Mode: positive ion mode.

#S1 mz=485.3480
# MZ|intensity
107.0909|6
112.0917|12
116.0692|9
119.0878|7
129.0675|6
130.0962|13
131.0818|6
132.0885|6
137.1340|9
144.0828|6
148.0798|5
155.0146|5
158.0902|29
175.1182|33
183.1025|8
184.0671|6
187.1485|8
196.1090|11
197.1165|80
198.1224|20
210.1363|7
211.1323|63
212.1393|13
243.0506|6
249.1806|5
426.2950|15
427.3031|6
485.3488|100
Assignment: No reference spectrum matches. Formula: undetermined. Low-mass fragments fit 137.1340 C10H17+, 116.0692 C5H10NO2+. RT = 6.1 min

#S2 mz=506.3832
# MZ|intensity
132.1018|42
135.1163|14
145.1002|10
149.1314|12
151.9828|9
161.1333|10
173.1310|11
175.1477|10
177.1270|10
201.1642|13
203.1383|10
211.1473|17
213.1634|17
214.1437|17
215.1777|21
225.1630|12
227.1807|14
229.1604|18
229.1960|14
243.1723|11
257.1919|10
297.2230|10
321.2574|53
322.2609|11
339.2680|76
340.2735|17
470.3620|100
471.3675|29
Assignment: [M+H]+ of C30H51NO5; probably leucinodeoxycholic acid, CC(C)CC(NC(=O)CCC(C)C1CCC2C3CCC4CC(O)CCC4(C)C3CC(O)C12C)C(=O)O or a near isomer. Likely class: Steroids and steroid derivatives. Estimated probability 0.75. RT = 6.2 min.
Peak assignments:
132.1018: C6H14NO2+
135.1163: C10H15+
145.1002: C11H13+
149.1314: C11H17+
161.1333: C12H17+
173.1310: C13H17+
175.1477: C13H19+
177.1270: C12H17O+
201.1642: C15H21+
211.1473: C16H19+
213.1634: C16H21+
214.1437: C11H20NO3+
215.1777: C16H23+
225.1630: C17H21+
227.1807: C17H23+
229.1604: C16H21O+
229.1960: C17H25+
243.1723: C17H23O+
257.1919: C18H25O+
470.3620: C30H48NO3+ (2 H2O lost)
Structure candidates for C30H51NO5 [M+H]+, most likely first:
leucinodeoxycholic acid, CC(C)CC(NC(=O)CCC(C)C1CCC2C3CCC4CC(O)CCC4(C)C3CC(O)C12C)C(=O)O 75%
Ile-DCA, CCC(C)C(NC(=O)CCC(C)C1CCC2C3CCC4CC(O)CCC4(C)C3CC(O)C12C)C(=O)O 3%
other 22%

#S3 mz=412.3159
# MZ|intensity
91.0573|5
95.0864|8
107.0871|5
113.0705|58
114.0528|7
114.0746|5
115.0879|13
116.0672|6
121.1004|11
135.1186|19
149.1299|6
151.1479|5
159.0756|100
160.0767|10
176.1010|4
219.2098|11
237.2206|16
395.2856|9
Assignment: A weak lead: FA 16:1 amide of citrulline, C22H41N3O4, [M+H]+. Estimated probability 0.65. RT = 6.4 min.
Peak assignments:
95.0864: C7H11+
107.0871: C8H11+
113.0705: C5H9N2O+
114.0528: C5H8NO2+
115.0879: C5H11N2O+
121.1004: C9H13+
149.1299: C6H17N2O2+
151.1479: C11H19+
159.0756: C6H11N2O3+
176.1010: C6H14N3O3+
219.2098: C16H27+
237.2206: C16H29O+
395.2856: C22H39N2O4+ (NH3 lost)

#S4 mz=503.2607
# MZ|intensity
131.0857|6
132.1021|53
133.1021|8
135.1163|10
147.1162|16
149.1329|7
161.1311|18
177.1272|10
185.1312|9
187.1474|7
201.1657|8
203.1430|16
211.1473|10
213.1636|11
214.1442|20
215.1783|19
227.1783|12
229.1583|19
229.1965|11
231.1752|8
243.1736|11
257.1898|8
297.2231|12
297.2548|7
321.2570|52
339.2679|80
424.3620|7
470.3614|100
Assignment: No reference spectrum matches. Formula: undetermined. Low-mass fragments fit 149.1329 C11H17+. RT = 6.2 min

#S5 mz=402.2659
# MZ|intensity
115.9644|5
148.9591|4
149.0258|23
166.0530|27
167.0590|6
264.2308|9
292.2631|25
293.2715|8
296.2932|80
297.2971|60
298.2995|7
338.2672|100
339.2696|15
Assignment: Likely formula C21H39NO4S ([M+H]+, ion C21H40NO4S+). Likely class: Carboxylic acids and derivatives. Estimated probability 0.73. RT = 6.5 min.
Peak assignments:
149.0258: C5H9O3S+
166.0530: C5H12NO3S+
264.2308: C17H30NO+
292.2631: C19H34NO+
296.2932: C19H38NO+
338.2672: C20H36NO3+ (CH4OS lost)

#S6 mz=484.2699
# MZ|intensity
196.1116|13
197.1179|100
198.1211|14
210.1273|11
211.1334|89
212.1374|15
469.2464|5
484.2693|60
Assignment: Probably LPS 15:0, C21H42NO9P, as [M+H]+. A better scan would help confirm this. Estimated probability 0.70. RT = 6.0 min.
Peak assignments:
196.1116: C14H14N+
197.1179: C11H17O3+
210.1273: C15H16N+
211.1334: C12H19O3+
484.2693: C21H43NO9P+ precursor

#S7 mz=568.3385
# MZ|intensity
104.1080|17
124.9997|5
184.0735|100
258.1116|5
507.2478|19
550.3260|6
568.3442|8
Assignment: Probably LPC 22:6, C30H50NO7P, as [M+H]+. Estimated probability 0.82. RT = 6.3 min.
Peak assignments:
104.1080: C5H14NO+
124.9997: C2H6O4P+
550.3260: C30H49NO6P+ (H2O lost)
568.3442: C30H51NO7P+ precursor

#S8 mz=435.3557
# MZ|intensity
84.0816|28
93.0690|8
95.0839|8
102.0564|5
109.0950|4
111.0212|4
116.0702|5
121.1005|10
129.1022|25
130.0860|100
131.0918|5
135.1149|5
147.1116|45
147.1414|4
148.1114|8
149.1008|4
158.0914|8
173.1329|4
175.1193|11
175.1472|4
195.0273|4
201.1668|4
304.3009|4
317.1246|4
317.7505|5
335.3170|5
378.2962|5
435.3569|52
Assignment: Best ion formula, uncertain: C26H47N2O3+. Estimated probability 0.80. RT = 6.2 min.
Peak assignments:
84.0816: C5H10N+
93.0690: C7H9+
95.0839: C7H11+
102.0564: C4H8NO2+
116.0702: C5H10NO2+
121.1005: C9H13+
129.1022: C6H13N2O+
130.0860: C6H12NO2+
135.1149: C10H15+
147.1116: C6H15N2O2+
148.1114: C10H14N+
173.1329: C13H17+
175.1472: C13H19+
304.3009: C21H38N+
378.2962: C23H40NO3+ (C3H7N lost)
435.3569: C26H47N2O3+ precursor

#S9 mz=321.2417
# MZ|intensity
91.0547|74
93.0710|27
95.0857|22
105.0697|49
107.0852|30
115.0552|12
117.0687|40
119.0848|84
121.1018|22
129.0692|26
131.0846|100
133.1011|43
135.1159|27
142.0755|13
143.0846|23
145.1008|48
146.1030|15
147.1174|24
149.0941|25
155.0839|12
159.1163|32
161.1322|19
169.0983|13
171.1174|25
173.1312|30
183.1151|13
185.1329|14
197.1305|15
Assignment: Likely formula C20H32O3 ([M+H]+, ion C20H33O3+). Estimated probability 0.87. RT = 6.4 min.
Peak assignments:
91.0547: C7H7+
93.0710: C7H9+
95.0857: C7H11+
105.0697: C8H9+
107.0852: C8H11+
115.0552: C9H7+
117.0687: C9H9+
119.0848: C9H11+
121.1018: C9H13+
129.0692: C10H9+
131.0846: C10H11+
133.1011: C10H13+
135.1159: C10H15+
143.0846: C11H11+
145.1008: C11H13+
147.1174: C11H15+
149.0941: C10H13O+
155.0839: C12H11+
159.1163: C12H15+
161.1322: C12H17+
171.1174: C13H15+
173.1312: C13H17+

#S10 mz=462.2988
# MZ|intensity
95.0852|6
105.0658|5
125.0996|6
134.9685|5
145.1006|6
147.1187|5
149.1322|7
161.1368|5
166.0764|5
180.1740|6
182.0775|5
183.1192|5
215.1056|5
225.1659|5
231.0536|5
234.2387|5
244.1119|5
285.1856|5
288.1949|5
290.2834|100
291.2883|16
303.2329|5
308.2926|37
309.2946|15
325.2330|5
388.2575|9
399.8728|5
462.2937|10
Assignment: Best ion formula, uncertain: C23H45NO6P+. A better scan would help confirm this. Estimated probability 0.74. RT = 6.4 min.
Peak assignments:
95.0852: C7H11+
145.1006: C11H13+
149.1322: C11H17+
180.1740: C12H22N+
290.2834: C20H36N+
303.2329: C20H31O2+
308.2926: C20H38NO+
388.2575: C20H39NO4P+ (C3H6O2 lost)
462.2937: C23H45NO6P+ precursor

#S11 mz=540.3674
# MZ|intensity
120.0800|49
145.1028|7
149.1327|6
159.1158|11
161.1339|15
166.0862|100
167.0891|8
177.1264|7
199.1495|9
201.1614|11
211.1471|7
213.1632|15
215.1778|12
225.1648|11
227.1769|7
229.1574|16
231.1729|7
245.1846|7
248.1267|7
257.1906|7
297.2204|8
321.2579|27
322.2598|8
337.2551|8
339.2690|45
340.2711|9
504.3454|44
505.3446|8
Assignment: Likely Phe-DCA, CC(CCC(=O)NC(Cc1ccccc1)C(=O)O)C1CCC2C3CCC4CC(O)CCC4(C)C3CC(O)C12C (C33H49NO5, [M+H]+). Likely class: Steroids and steroid derivatives. Estimated probability 0.72. RT = 6.3 min.
Peak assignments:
120.0800: C8H10N+ phenylalanine immonium
149.1327: C11H17+
159.1158: C12H15+
161.1339: C12H17+
166.0862: C9H12NO2+ (piece *NC(Cc1ccccc1)C(=O)O)
177.1264: C12H17O+
199.1495: C15H19+
201.1614: C15H21+
211.1471: C16H19+
213.1632: C16H21+
215.1778: C16H23+
225.1648: C17H21+
227.1769: C17H23+
229.1574: C16H21O+
231.1729: C16H23O+
248.1267: C14H18NO3+ (piece *C(C)CCC(=O)NC(Cc1ccccc1)C(=O)O)
257.1906: C18H25O+
297.2204: C21H29O+
321.2579: C24H33+
337.2551: C24H33O+
339.2690: C24H35O+
504.3454: C33H46NO3+ (2 H2O lost)
Structure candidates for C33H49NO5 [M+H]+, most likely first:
Phe-DCA, CC(CCC(=O)NC(Cc1ccccc1)C(=O)O)C1CCC2C3CCC4CC(O)CCC4(C)C3CC(O)C12C 72%
Phenylalanine conjugated chenodeoxycholic acid, CC(CCC(=O)NC(Cc1ccccc1)C(=O)O)C1CCC2C3C(O)CC4CC(O)CCC4(C)C3CCC12C 4%
other 24%

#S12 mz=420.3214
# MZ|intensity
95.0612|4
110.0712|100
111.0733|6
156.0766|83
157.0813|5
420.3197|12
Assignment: A weak lead: FA 18:1 amide of histidine, C24H41N3O3, [M+H]+. Estimated probability 0.54. RT = 6.3 min.
Peak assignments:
95.0612: C5H7N2+
110.0712: C5H8N3+
156.0766: C6H10N3O2+
420.3197: C24H42N3O3+ precursor

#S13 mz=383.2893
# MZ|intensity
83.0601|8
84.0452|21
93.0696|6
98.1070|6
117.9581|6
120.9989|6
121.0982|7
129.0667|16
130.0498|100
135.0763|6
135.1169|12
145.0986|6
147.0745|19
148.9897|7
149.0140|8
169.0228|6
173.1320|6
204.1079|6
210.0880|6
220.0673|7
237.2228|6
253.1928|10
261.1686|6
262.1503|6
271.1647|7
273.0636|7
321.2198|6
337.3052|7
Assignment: Probably FA 16:1 amide of glutamine, C21H38N2O4, as [M+H]+. Estimated probability 0.76. RT = 6.4 min.
Peak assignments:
83.0601: C4H7N2+
84.0452: C4H6NO+
93.0696: C7H9+
121.0982: C4H13N2O2+
129.0667: C5H9N2O2+
130.0498: C5H8NO3+
135.0763: C4H11N2O3+
135.1169: C10H15+
145.0986: C6H13N2O2+
147.0745: C5H11N2O3+
173.1320: C13H17+
237.2228: C16H29O+
271.1647: C13H23N2O4+
321.2198: C18H29N2O3+ (C3H10O lost)

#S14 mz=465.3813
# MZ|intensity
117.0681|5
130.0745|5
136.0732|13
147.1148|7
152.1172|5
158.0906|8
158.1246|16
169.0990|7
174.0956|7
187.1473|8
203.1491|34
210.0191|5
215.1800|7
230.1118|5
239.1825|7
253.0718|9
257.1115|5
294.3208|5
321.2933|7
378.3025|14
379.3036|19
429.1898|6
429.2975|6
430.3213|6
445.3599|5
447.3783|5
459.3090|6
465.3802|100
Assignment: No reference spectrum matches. Formula: undetermined. RT = 6.2 min

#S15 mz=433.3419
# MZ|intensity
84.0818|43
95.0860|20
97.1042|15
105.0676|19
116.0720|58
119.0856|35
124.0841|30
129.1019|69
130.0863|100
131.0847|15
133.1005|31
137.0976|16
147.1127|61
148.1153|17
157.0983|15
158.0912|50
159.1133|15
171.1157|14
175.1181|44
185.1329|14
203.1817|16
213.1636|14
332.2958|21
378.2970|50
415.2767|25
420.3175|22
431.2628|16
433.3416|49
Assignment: A weak lead: FA 20:4 amide of lysine, C26H44N2O3, [M+H]+. Estimated probability 0.56. RT = 6.0 min.
Peak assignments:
84.0818: C5H10N+
95.0860: C7H11+
105.0676: C8H9+
116.0720: C5H10NO2+
119.0856: C9H11+
129.1019: C6H13N2O+
130.0863: C6H12NO2+
131.0847: C10H11+
133.1005: C10H13+
137.0976: C9H13O+
147.1127: C6H15N2O2+
157.0983: C7H13N2O2+
159.1133: C7H15N2O2+
171.1157: C13H15+
185.1329: C14H17+
213.1636: C16H21+
332.2958: C22H38NO+
378.2970: C23H40NO3+ (C3H5N lost)
433.3416: C26H45N2O3+ precursor

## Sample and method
Organism or sample type: Mus musculus
MS platform: impact
Sample: method: C18 RP-UHPLC, Bruker Maxis Impact, positive ESI; health: healthy; material: caecum tissue; extract: methanol-water (1:1)
Data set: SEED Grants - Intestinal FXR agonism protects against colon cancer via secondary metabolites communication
